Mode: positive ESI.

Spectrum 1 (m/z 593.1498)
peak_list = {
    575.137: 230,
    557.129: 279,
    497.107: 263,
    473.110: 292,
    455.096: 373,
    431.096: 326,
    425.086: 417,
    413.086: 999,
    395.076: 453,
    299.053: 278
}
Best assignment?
C27H29O15+; most likely C27H28O15 as [M+H]+. No structure assigned. Estimated probability 0.76. RT 4.1 min.
Fragment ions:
- m/z 395.076 C21H15O8+
- m/z 413.086 C21H17O9+
- m/z 425.086 C22H17O9+
- m/z 431.096 C21H19O10+
- m/z 455.096 C23H19O10+
- m/z 473.110 C23H21O11+
- m/z 497.107 C25H21O11+
- m/z 557.129 C27H25O13+

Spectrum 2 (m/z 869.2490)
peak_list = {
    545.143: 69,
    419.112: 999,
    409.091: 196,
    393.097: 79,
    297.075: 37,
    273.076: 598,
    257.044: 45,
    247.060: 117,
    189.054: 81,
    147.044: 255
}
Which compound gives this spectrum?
C42H45O20+; most likely C42H44O20 as [M+H]+. No structure assigned. Estimated probability 0.81. RT 4.2 min.
Fragment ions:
- m/z 147.044 C9H7O2+
- m/z 189.054 C11H9O3+
- m/z 247.060 C13H11O5+
- m/z 257.044 C14H9O5+
- m/z 273.076 C15H13O5+
- m/z 393.097 C22H17O7+
- m/z 409.091 C22H17O8+
- m/z 419.112 C24H19O7+
- m/z 545.143 C30H25O10+
Structure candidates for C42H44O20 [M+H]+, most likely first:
- 6% O=C1CC(c2ccc(O)cc2)Oc2c1c(OC1OC(CO)C(O)C(O)C1O)cc(O)c2C1CC(c2ccc(O)c(O)c2)Oc2cc(O)cc(OC3OC(CO)C(O)C(O)C3O)c21 (in silico)
- 4% O=C(c1c(O)cc(O)cc1OC1OC(CO)C(O)C(O)C1O)C1C(c2ccc(O)cc2)C(C(=O)c2c(O)cc(O)cc2OC2OC(CO)C(O)C(O)C2O)C1c1ccc(O)cc1
- 4% O=C1CC(c2ccc(O)cc2)Oc2c1c(OC1OC(CO)C(O)C(O)C1O)cc(O)c2C1c2c(O)cc(OC3OC(CO)C(O)C(O)C3O)cc2OC(c2ccc(O)cc2)C1O
- 86% none of these

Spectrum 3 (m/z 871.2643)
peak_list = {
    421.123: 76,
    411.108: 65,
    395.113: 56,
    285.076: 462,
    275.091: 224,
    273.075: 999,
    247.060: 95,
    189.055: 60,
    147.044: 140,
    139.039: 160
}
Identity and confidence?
Tentative composition C42H47O20+. Estimated probability 0.51. RT 4.2 min.
Fragment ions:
- m/z 139.039 C7H7O3+
- m/z 147.044 C9H7O2+
- m/z 189.055 C11H9O3+
- m/z 247.060 C13H11O5+
- m/z 273.075 C15H13O5+
- m/z 275.091 C15H15O5+
- m/z 285.076 C16H13O5+
- m/z 395.113 C22H19O7+
- m/z 411.108 C22H19O8+
- m/z 421.123 C31H17O2+

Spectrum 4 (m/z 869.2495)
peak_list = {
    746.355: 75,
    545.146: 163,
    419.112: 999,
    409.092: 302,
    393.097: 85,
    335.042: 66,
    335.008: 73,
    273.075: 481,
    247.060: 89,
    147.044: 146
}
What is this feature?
C42H45O20+; most likely C42H44O20 as [M+H]+. No structure assigned. Estimated probability 0.81. RT 4.2 min.
Fragment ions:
- m/z 147.044 C9H7O2+
- m/z 247.060 C13H11O5+
- m/z 273.075 C15H13O5+
- m/z 335.008 C7H11O15+
- m/z 393.097 C22H17O7+
- m/z 409.092 C22H17O8+
- m/z 419.112 C24H19O7+
- m/z 545.146 C30H25O10+
Structure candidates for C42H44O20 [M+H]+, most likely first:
- 6% O=C1CC(c2ccc(O)cc2)Oc2c1c(OC1OC(CO)C(O)C(O)C1O)cc(O)c2C1CC(c2ccc(O)c(O)c2)Oc2cc(O)cc(OC3OC(CO)C(O)C(O)C3O)c21 (in silico)
- 4% O=C(c1c(O)cc(O)cc1OC1OC(CO)C(O)C(O)C1O)C1C(c2ccc(O)cc2)C(C(=O)c2c(O)cc(O)cc2OC2OC(CO)C(O)C(O)C2O)C1c1ccc(O)cc1
- 4% O=C1CC(c2ccc(O)cc2)Oc2c1c(OC1OC(CO)C(O)C(O)C1O)cc(O)c2C1c2c(O)cc(OC3OC(CO)C(O)C(O)C3O)cc2OC(c2ccc(O)cc2)C1O
- 86% none of these

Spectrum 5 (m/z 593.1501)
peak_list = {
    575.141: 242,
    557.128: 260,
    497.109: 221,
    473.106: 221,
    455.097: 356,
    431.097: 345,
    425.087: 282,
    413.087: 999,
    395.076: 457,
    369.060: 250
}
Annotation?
C27H29O15+; most likely C27H28O15 as [M+H]+. No structure assigned. Estimated probability 0.76. RT 4.2 min.
Fragment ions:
- m/z 369.060 C19H13O8+
- m/z 395.076 C21H15O8+
- m/z 413.087 C21H17O9+
- m/z 425.087 C22H17O9+
- m/z 431.097 C21H19O10+
- m/z 455.097 C23H19O10+
- m/z 497.109 C25H21O11+
- m/z 557.128 C27H25O13+
- m/z 575.141 C27H27O14+

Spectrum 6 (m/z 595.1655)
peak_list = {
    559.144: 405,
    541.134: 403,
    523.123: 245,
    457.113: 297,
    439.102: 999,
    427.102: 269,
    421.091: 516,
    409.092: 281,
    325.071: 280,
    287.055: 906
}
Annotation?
Composition C27H31O15+; not identified further. Estimated probability 1.00. RT 4.2 min.
Fragment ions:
- m/z 287.055 C15H11O6+
- m/z 325.071 C18H13O6+
- m/z 427.102 C22H19O9+
- m/z 457.113 C23H21O10+
- m/z 523.123 C27H23O11+
- m/z 541.134 C27H25O12+
- m/z 559.144 C27H27O13+

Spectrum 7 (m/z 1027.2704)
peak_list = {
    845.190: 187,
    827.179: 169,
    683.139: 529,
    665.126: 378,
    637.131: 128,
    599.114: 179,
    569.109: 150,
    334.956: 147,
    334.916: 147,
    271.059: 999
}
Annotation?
Composition C48H51O25+; not identified further. A better scan would help confirm this. Estimated probability 0.92. RT 4.2 min.
Fragment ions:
- m/z 271.059 C15H11O5+
- m/z 569.109 C31H21O11+
- m/z 599.114 C14H31O25+
- m/z 683.139 C36H27O14+
- m/z 845.190 C42H37O19+

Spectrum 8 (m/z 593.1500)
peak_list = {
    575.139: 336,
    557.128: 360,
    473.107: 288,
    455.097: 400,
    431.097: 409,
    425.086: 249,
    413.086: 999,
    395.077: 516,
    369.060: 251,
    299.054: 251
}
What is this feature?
C27H29O15+; most likely C27H28O15 as [M+H]+. No structure assigned. Estimated probability 0.76. RT 4.2 min.
Fragment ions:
- m/z 299.054 C16H11O6+
- m/z 369.060 C19H13O8+
- m/z 395.077 C21H15O8+
- m/z 413.086 C21H17O9+
- m/z 425.086 C22H17O9+
- m/z 431.097 C21H19O10+
- m/z 455.097 C23H19O10+
- m/z 473.107 C23H21O11+
- m/z 557.128 C27H25O13+
- m/z 575.139 C27H27O14+

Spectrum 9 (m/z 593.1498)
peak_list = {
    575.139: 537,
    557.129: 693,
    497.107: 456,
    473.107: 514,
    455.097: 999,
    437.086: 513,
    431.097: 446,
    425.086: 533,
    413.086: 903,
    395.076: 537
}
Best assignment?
C27H29O15+; most likely C27H28O15 as [M+H]+. No structure assigned. Estimated probability 0.76. RT 4.3 min.
Fragment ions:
- m/z 395.076 C21H15O8+
- m/z 413.086 C21H17O9+
- m/z 425.086 C22H17O9+
- m/z 431.097 C21H19O10+
- m/z 455.097 C23H19O10+
- m/z 473.107 C23H21O11+
- m/z 497.107 C25H21O11+
- m/z 557.129 C27H25O13+
- m/z 575.139 C27H27O14+

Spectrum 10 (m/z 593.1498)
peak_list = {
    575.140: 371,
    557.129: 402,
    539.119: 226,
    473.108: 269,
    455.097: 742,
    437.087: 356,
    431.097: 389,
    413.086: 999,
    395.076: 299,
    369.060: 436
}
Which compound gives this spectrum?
C27H29O15+; most likely C27H28O15 as [M+H]+. No structure assigned. Estimated probability 0.76. RT 4.3 min.
Fragment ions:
- m/z 369.060 C19H13O8+
- m/z 395.076 C21H15O8+
- m/z 413.086 C21H17O9+
- m/z 431.097 C21H19O10+
- m/z 455.097 C23H19O10+
- m/z 473.108 C23H21O11+
- m/z 539.119 C27H23O12+
- m/z 557.129 C27H25O13+
- m/z 575.140 C27H27O14+

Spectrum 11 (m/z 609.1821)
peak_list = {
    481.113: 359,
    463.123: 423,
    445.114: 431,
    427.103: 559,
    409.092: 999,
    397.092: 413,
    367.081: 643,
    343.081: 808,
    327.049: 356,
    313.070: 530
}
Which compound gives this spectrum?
Composition C28H33O15+; not identified further. Estimated probability 1.00. RT 4.3 min.
Fragment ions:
- m/z 313.070 C17H13O6+
- m/z 327.049 C17H11O7+
- m/z 343.081 C18H15O7+
- m/z 367.081 C20H15O7+
- m/z 397.092 C21H17O8+
- m/z 427.103 C22H19O9+
- m/z 445.114 C22H21O10+
- m/z 463.123 C22H23O11+
- m/z 481.113 C25H21O10+

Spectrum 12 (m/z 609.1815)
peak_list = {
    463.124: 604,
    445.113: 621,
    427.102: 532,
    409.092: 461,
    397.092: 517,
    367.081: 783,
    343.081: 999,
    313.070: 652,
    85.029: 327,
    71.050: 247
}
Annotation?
Tentatively COc1cc(-c2cc(=O)c3c(O)c(C4OC(CO)C(O)C(O)C4OC4OC(C)C(O)C(O)C4O)c(O)cc3o2)ccc1O or a related isomer (C28H32O15, [M+H]+). Estimated probability 0.53. RT 4.3 min.
Fragment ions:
- m/z 71.050 C4H7O+
- m/z 85.029 C4H5O2+
- m/z 313.070 C17H13O6+
- m/z 343.081 C18H15O7+
- m/z 367.081 C20H15O7+
- m/z 397.092 C21H17O8+
- m/z 427.102 C22H19O9+
- m/z 445.113 C22H21O10+
- m/z 463.124 C22H23O11+
Structure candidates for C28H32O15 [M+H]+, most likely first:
- 8% COc1cc(-c2cc(=O)c3c(O)c(C4OC(CO)C(O)C(O)C4OC4OC(C)C(O)C(O)C4O)c(O)cc3o2)ccc1O
- 5% COc1ccc(-c2cc(=O)c3c(O)c(C4OC(CO)C(O)C(O)C4OC4OC(C)C(O)C(O)C4O)c(O)cc3o2)cc1O (in silico)
- 3% COc1cc2oc(-c3ccc(O)c(O)c3)cc(=O)c2c(O)c1C1OC(CO)C(O)C(O)C1OC1OC(C)C(O)C(O)C1O
- 84% none of these

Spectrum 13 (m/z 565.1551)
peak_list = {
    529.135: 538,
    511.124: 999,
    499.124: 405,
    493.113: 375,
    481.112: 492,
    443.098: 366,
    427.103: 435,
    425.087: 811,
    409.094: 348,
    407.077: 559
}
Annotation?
C26H29O14+; most likely C26H28O14 as [M+H]+. No structure assigned. Estimated probability 1.00. RT 4.3 min.
Fragment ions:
- m/z 427.103 C22H19O9+
- m/z 443.098 C22H19O10+
- m/z 481.112 C25H21O10+
- m/z 493.113 C26H21O10+
- m/z 499.124 C25H23O11+
- m/z 511.124 C26H23O11+
- m/z 529.135 C26H25O12+
Structure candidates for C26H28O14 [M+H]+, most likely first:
- 26% CC1OC(c2c(O)c(C3OCC(O)C(O)C3O)c3oc(-c4ccc(O)c(O)c4)cc(=O)c3c2O)C(O)C(O)C1O
- 12% CC1OC(c2c(O)c(C3OCC(O)C(O)C3O)c(O)c3c(=O)cc(-c4ccc(O)c(O)c4)oc23)C(O)C(O)C1O
- 62% none of these

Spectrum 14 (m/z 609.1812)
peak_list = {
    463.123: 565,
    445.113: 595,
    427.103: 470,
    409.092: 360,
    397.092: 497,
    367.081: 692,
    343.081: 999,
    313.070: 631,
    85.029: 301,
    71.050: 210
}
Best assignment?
Tentatively COc1cc(-c2cc(=O)c3c(O)c(C4OC(CO)C(O)C(O)C4OC4OC(C)C(O)C(O)C4O)c(O)cc3o2)ccc1O or a related isomer (C28H32O15, [M+H]+). Class: Flavonoids. Estimated probability 0.53. RT 4.3 min.
Fragment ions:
- m/z 71.050 C4H7O+
- m/z 85.029 C4H5O2+
- m/z 313.070 C17H13O6+
- m/z 343.081 C18H15O7+
- m/z 367.081 C20H15O7+
- m/z 397.092 C21H17O8+
- m/z 427.103 C22H19O9+
- m/z 445.113 C22H21O10+
- m/z 463.123 C22H23O11+
Structure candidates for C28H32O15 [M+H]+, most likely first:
- 8% COc1cc(-c2cc(=O)c3c(O)c(C4OC(CO)C(O)C(O)C4OC4OC(C)C(O)C(O)C4O)c(O)cc3o2)ccc1O
- 5% COc1ccc(-c2cc(=O)c3c(O)c(C4OC(CO)C(O)C(O)C4OC4OC(C)C(O)C(O)C4O)c(O)cc3o2)cc1O (in silico)
- 3% COc1cc2oc(-c3ccc(O)c(O)c3)cc(=O)c2c(O)c1C1OC(CO)C(O)C(O)C1OC1OC(C)C(O)C(O)C1O
- 84% none of these

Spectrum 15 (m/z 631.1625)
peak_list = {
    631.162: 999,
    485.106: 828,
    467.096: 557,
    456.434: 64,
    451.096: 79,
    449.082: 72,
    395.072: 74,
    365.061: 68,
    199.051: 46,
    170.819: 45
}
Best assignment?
Tentatively COc1cc(-c2cc(=O)c3c(O)c(C4OC(CO)C(O)C(O)C4OC4OC(C)C(O)C(O)C4O)c(O)cc3o2)ccc1O or a related isomer (C28H32O15, [M+Na]+). Estimated probability 0.52. RT 4.4 min.
Fragment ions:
- m/z 467.096 C22H20NaO10+
- m/z 485.106 C22H22NaO11+
- m/z 631.162 C28H32NaO15+ (precursor)
Structure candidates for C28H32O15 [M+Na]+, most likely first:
- 10% COc1cc(-c2cc(=O)c3c(O)c(C4OC(CO)C(O)C(O)C4OC4OC(C)C(O)C(O)C4O)c(O)cc3o2)ccc1O
- 90% none of these

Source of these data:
Sample origin: Schizachyrium scoparium
Mass spectrometer: Orbitrap Fusion
Study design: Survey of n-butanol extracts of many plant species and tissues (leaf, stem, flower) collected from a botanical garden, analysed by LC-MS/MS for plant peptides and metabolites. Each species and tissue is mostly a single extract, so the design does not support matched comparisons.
Setting: botanical garden, adult live plants
Material: flower
Dataset: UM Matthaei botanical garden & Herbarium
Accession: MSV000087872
